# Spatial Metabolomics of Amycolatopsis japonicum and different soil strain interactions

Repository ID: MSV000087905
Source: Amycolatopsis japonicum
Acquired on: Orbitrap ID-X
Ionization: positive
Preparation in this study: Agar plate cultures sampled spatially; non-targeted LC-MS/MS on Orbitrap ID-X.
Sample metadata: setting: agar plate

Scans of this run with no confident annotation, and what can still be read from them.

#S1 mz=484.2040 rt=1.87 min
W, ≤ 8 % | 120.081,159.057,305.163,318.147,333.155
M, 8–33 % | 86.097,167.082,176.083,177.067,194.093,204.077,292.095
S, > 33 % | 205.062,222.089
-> Low-mass fragments fit 120.081 C8H10N+, 86.097 C5H12N+.

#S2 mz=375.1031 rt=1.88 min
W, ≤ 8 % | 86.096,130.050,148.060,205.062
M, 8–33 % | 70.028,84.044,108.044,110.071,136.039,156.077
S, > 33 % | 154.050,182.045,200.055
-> Low-mass fragments fit 156.077 C6H10N3O2+, 154.050 C7H8NO3+, 130.050 C5H8NO3+, 110.071 C5H8N3+, 108.044 C6H6NO+, 86.096 C5H12N+, 84.044 C4H6NO+, 70.028 C3H4NO+.

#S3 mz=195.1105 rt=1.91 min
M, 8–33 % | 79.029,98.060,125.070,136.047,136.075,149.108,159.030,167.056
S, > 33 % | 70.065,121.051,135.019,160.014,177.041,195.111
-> Composition C8H16N2NaO2+; not identified further. This ion alone may not settle the call.

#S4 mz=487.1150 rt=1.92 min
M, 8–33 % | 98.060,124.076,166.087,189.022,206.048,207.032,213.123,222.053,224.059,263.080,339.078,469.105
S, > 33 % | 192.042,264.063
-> Low-mass fragments fit 166.087 C9H12NO2+, 124.076 C7H10NO+, 98.060 C5H8NO+.

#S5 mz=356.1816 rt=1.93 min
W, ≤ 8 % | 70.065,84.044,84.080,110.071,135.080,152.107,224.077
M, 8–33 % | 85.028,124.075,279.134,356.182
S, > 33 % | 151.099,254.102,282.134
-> Formula candidates: C16H26N3O6+ 0.64. The first would be C16H25N3O6 as [M+H]+. Under C16H26N3O6+: assigned ions: 282.134 C14H20NO5+, 279.134 C14H19N2O4+, 254.102 C12H16NO5+, 152.107 C9H14NO+, 135.080 C9H11O+, 124.075 C7H10NO+, 110.071 C5H8N3+, 85.028 C4H5O2+, 84.080 C5H10N+, 84.044 C4H6NO+, 70.065 C4H8N+.

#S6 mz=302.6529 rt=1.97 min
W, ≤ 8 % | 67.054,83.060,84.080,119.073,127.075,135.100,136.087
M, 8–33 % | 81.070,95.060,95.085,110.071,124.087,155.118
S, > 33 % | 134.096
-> Low-mass fragments fit 95.085 C7H11+, 95.060 C5H7N2+, 81.070 C6H9+.

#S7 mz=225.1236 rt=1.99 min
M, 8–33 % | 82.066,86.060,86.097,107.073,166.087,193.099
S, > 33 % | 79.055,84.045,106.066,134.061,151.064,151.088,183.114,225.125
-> Mass differences fit C3H9NO2 to 134.061. Low-mass fragments fit 86.097 C5H12N+, 86.060 C4H8NO+, 84.045 C4H6NO+, 82.066 C5H8N+, 79.055 C6H7+.

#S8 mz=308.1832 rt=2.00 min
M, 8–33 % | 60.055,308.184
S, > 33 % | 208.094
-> Unknown.

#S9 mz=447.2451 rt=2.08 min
W, ≤ 8 % | 75.055 [C2H7N2O+],136.062,264.171
M, 8–33 % | 72.081 [C4H10N+],86.096 [C5H12N+],175.144 [C8H19N2O2+],181.097 [C9H13N2O2+],209.092 [C10H13N2O3+],257.149 [C12H21N2O4+],273.109
S, > 33 % | 128.070 [C6H10NO2+],157.133 [C8H17N2O+],173.092 [C7H13N2O3+],255.098 [C11H15N2O5+]
-> Tentative composition C19H35N4O8+. A better scan would help confirm this.
Chance of each structure for C19H34N4O8 [M+H]+: CCC(C)C(N)C(=O)NC(C(=O)NC(CCC(=O)O)C(=O)NC(CO)C(=O)O)C(C)C (in silico) 10% | other 90%

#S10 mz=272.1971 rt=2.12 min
W, ≤ 8 % | 213.123 [C10H17N2O3+]
M, 8–33 % | 60.081 [C3H10N+],81.070 [C6H9+],99.080 [C6H11O+],272.197 [precursor]
S, > 33 % | 100.075 [C5H10NO+],115.050 [C4H7N2O2+],118.086 [C5H12NO2+]
-> Tentative composition C13H26N3O3+.

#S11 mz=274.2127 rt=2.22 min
W, ≤ 8 % | 115.050 [C4H7N2O2+],197.129 [C10H17N2O2+]
M, 8–33 % | 60.081 [C3H10N+],69.044 [C3H5N2+],274.213 [precursor]
S, > 33 % | 100.075 [C5H10NO+],118.086 [C5H12NO2+],127.050 [C5H7N2O2+]
-> Tentative composition C13H28N3O3+.

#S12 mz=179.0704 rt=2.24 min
W, ≤ 8 % | 81.070 [C6H9+],107.050 [C7H7O+],115.025,133.036
M, 8–33 % | 55.935,79.055 [C6H7+],91.055 [C7H7+],94.042 [C6H6O+•],95.050 [C6H7O+],103.055 [C8H7+],105.070 [C8H9+]
S, > 33 % | 109.065 [C7H9O+],133.066 [C9H9O+],137.061
-> C10H11O3+; most likely C10H10O3 as [M+H]+. No structure assigned.

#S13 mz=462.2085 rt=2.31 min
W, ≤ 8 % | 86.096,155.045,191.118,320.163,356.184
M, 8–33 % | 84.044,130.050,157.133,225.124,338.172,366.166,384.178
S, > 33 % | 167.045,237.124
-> Low-mass fragments fit 157.133 C8H17N2O+, 155.045 C6H7N2O3+, 130.050 C5H8NO3+, 86.096 C5H12N+, 84.044 C4H6NO+.

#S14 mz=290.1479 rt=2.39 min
W, ≤ 8 % | 69.033 [C4H5O+],74.060 [C3H8NO+],75.055 [C2H7N2O+],82.065 [C5H8N+],87.055 [C3H7N2O+],102.055 [C4H8NO2+],131.081 [C5H11N2O2+]
M, 8–33 % | 58.065 [C3H8N+],70.065 [C4H8N+],86.096 [C5H12N+],157.133 [C8H17N2O+]
S, > 33 % | 86.060 [C4H8NO+],128.070 [C6H10NO2+],132.065 [C5H10NO3+]
-> C13H21N3NaO3+; most likely C13H21N3O3 as [M+Na]+. No structure assigned. Class: Carboxylic acids and derivatives. This ion alone may not settle the call.

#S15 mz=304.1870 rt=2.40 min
W, ≤ 8 % | 98.097 [C6H12N+],144.067,157.135
M, 8–33 % | 83.086 [C6H11+],86.097 [C5H12N+]
S, > 33 % | 84.045 [C4H6NO+],102.055 [C4H8NO2+],115.124 [C6H15N2+],133.134 [C6H17N2O+]
-> C13H26N3O5+; most likely C13H25N3O5 as [M+H]+. No structure assigned. A better scan would help confirm this.
Chance of each structure for C13H25N3O5 [M+H]+: Ala-Thr-Leu, CC(C)CC(NC(=O)C(NC(=O)C(C)N)C(C)O)C(=O)O 8% | Thr-Ala-Leu, CC(C)CC(NC(=O)C(C)NC(=O)C(N)C(C)O)C(=O)O 4% | Ala-Thr-Ile, CCC(C)C(NC(=O)C(NC(=O)C(C)N)C(C)O)C(=O)O 3% | other 85%
